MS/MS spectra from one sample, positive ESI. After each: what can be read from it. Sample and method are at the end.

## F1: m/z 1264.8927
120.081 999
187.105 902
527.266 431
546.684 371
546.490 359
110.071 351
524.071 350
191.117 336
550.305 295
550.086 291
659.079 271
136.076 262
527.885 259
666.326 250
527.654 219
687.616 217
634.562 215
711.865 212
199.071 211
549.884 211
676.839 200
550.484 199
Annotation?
Fragments with one fitting formula: 136.076 C8H10NO+, 120.081 C8H10N+. Commonly read as 136.076 (tyrosine immonium), 120.081 (phenylalanine immonium), though other structures fit. No confident formula. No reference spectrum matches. It comes off at 6.2 min.

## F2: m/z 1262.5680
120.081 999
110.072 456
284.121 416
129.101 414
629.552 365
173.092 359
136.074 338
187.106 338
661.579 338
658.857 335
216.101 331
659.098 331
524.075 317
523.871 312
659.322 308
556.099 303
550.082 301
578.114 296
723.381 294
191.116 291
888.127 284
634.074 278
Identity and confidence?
Fragments with one fitting formula: 173.092 C7H13N2O3+, 120.081 C8H10N+. Commonly read as 120.081 (phenylalanine immonium), though other structures fit. No confident formula. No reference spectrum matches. It comes off at 6.4 min.

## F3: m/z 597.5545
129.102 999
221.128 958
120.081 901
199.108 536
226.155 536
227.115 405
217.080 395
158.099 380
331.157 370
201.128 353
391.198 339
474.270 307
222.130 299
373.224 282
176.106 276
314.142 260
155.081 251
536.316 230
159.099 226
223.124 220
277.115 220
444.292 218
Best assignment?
Fragments with one fitting formula: 120.081 C8H10N+. Commonly read as 120.081 (phenylalanine immonium), though other structures fit. Ranked ion formulas (unconfirmed): C36H73N2O4+ (score 0.14, explains 57%). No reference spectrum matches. It comes off at 4.8 min.

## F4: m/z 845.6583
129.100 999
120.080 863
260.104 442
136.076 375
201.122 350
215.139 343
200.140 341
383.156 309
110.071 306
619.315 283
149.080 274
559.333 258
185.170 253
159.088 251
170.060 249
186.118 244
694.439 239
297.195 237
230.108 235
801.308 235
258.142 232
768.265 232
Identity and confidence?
Fragments with one fitting formula: 120.080 C8H10N+. Commonly read as 120.080 (phenylalanine immonium), though other structures fit. No confident formula. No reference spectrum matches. It comes off at 6.0 min.

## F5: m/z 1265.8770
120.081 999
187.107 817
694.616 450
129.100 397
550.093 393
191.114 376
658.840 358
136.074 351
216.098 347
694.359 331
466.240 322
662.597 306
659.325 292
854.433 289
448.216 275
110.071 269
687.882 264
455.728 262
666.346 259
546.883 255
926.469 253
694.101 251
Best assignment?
Ion formula probably C63H117N12O14+. Some main peaks are unassigned, so the spectrum may be mixed. It comes off at 6.3 min.

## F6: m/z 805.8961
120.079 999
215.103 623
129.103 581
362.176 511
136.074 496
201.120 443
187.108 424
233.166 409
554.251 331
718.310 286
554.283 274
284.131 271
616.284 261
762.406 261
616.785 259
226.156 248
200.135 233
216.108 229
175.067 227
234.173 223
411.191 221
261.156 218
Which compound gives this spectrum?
Fragments with one fitting formula: 129.103 C6H13N2O+. No confident formula. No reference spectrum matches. It comes off at 5.7 min.

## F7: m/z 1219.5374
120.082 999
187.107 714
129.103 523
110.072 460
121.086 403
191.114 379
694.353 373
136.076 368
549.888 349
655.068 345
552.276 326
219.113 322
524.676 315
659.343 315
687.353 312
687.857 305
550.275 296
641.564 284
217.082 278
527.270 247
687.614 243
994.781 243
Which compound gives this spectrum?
Fragments with one fitting formula: 136.076 C8H10NO+, 120.082 C8H10N+. Commonly read as 136.076 (tyrosine immonium), 120.082 (phenylalanine immonium), though other structures fit. No confident formula. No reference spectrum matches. It comes off at 6.3 min.

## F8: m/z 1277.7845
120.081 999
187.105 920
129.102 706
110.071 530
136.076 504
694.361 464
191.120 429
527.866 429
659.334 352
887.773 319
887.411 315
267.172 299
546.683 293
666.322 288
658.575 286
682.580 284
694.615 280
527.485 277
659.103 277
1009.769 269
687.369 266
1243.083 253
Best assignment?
Fragments with one fitting formula: 136.076 C8H10NO+, 120.081 C8H10N+, 110.071 C5H8N3+. Commonly read as 136.076 (tyrosine immonium), 120.081 (phenylalanine immonium), 110.071 (histidine immonium), though other structures fit. No confident formula. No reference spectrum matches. It comes off at 6.2 min.

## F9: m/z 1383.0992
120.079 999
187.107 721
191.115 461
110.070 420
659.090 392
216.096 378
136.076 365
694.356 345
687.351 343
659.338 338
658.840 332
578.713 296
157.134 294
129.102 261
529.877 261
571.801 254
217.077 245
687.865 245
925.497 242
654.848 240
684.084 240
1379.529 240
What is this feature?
Fragments with one fitting formula: 157.134 C8H17N2O+, 136.076 C8H10NO+. Commonly read as 136.076 (tyrosine immonium), though other structures fit. No confident formula. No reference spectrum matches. It comes off at 6.2 min.

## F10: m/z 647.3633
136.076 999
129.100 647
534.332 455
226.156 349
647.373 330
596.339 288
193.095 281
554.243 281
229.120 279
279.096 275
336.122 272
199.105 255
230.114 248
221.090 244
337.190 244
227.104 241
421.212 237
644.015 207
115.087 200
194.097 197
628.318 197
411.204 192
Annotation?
Fragments with one fitting formula: 136.076 C8H10NO+, 115.087 C5H11N2O+. Commonly read as 136.076 (tyrosine immonium), though other structures fit. No confident formula. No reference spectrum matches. It comes off at 5.2 min.

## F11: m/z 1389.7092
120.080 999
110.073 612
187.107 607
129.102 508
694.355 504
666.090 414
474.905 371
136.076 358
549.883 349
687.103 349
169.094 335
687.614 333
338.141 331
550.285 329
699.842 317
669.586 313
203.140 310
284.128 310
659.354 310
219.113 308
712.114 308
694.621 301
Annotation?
Fragments with one fitting formula: 136.076 C8H10NO+, 129.102 C6H13N2O+, 120.080 C8H10N+. Commonly read as 136.076 (tyrosine immonium), 120.080 (phenylalanine immonium), though other structures fit. No confident formula. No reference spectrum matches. It comes off at 6.2 min.

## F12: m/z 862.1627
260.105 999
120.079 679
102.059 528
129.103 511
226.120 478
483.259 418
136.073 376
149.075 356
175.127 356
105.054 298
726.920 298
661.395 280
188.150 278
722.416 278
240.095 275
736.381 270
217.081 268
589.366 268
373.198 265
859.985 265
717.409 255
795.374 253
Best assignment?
Fragments with one fitting formula: 129.103 C6H13N2O+, 105.054 C4H9O3+. No confident formula. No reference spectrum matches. It comes off at 5.5 min.

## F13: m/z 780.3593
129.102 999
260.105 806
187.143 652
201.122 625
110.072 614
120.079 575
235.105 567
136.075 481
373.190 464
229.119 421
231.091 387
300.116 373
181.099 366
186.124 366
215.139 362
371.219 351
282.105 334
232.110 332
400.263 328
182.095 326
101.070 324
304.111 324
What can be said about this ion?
Fragments with one fitting formula: 101.070 C4H9N2O+. No confident formula. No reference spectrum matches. It comes off at 5.6 min.

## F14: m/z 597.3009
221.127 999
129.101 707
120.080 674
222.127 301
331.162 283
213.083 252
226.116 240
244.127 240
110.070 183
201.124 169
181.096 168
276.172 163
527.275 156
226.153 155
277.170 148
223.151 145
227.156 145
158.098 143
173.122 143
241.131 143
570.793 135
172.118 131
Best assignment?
Fragments with one fitting formula: 172.118 C6H14N5O+, 120.080 C8H10N+, 110.070 C5H8N3+. Commonly read as 120.080 (phenylalanine immonium), 110.070 (histidine immonium), though other structures fit. No confident formula. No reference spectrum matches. It comes off at 4.8 min.

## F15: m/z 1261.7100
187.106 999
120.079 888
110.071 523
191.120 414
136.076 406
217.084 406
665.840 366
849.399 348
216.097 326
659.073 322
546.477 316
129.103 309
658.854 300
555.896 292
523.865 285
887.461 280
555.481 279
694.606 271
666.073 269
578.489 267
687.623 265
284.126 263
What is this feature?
Fragments with one fitting formula: 136.076 C8H10NO+, 129.103 C6H13N2O+. Commonly read as 136.076 (tyrosine immonium), though other structures fit. No confident formula. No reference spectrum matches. It comes off at 6.2 min.

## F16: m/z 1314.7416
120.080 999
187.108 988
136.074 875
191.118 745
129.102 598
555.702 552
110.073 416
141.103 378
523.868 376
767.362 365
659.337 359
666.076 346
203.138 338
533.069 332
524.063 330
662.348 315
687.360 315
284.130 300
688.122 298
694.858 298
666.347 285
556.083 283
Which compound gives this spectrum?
Fragments with one fitting formula: 141.103 C7H13N2O+, 120.080 C8H10N+. Commonly read as 120.080 (phenylalanine immonium), though other structures fit. No confident formula. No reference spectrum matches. It comes off at 6.3 min.

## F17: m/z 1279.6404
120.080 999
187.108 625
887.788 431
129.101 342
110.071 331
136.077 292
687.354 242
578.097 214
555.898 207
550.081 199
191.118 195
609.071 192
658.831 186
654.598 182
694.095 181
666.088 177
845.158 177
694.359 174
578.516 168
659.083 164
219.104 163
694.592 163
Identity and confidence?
Fragments with one fitting formula: 120.080 C8H10N+, 110.071 C5H8N3+. Commonly read as 120.080 (phenylalanine immonium), 110.071 (histidine immonium), though other structures fit. No confident formula. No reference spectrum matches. It comes off at 6.2 min.

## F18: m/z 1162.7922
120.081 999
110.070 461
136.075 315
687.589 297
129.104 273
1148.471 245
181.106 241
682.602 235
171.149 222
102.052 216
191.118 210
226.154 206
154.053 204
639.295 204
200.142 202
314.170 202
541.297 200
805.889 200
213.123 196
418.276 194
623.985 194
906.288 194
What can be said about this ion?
Fragments with one fitting formula: 120.081 C8H10N+, 110.070 C5H8N3+. Commonly read as 120.081 (phenylalanine immonium), 110.070 (histidine immonium), though other structures fit. No confident formula. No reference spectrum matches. It comes off at 6.7 min.

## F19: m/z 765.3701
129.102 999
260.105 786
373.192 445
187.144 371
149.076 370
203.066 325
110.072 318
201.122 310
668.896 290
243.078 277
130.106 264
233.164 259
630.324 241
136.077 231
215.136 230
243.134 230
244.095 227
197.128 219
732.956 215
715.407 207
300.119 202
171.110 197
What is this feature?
Fragments with one fitting formula: 129.102 C6H13N2O+. No confident formula. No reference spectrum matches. It comes off at 5.5 min.

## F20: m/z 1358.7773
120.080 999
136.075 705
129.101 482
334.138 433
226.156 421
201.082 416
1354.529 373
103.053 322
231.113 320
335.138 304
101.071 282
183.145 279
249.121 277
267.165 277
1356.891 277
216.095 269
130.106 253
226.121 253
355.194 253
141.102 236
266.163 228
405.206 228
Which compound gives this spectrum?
Fragments with one fitting formula: 141.102 C7H13N2O+, 120.080 C8H10N+, 101.071 C4H9N2O+. Commonly read as 120.080 (phenylalanine immonium), though other structures fit. No confident formula. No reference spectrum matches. It comes off at 6.7 min.

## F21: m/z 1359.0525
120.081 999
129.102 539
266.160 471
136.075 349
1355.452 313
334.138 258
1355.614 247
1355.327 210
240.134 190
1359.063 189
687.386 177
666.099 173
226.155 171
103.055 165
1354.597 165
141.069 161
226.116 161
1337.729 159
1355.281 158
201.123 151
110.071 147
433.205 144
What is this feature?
Fragments with one fitting formula: 141.069 C11H9+, 129.102 C6H13N2O+, 120.081 C8H10N+. Commonly read as 120.081 (phenylalanine immonium), though other structures fit. No confident formula. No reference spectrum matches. It comes off at 6.7 min.

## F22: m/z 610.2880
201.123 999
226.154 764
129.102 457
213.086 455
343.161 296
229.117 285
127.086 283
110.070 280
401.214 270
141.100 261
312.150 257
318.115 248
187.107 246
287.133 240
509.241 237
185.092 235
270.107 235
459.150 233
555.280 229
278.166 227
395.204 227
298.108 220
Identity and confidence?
Fragments with one fitting formula: 129.102 C6H13N2O+, 110.070 C5H8N3+. Commonly read as 110.070 (histidine immonium), though other structures fit. No confident formula. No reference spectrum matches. It comes off at 4.8 min.

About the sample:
Organism: Mus musculus
Instrument: maXis
Preparation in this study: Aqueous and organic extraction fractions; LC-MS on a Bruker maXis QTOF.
Sample metadata: extract: aqueous
Dataset: Mouse dataset
Tags: Mouse
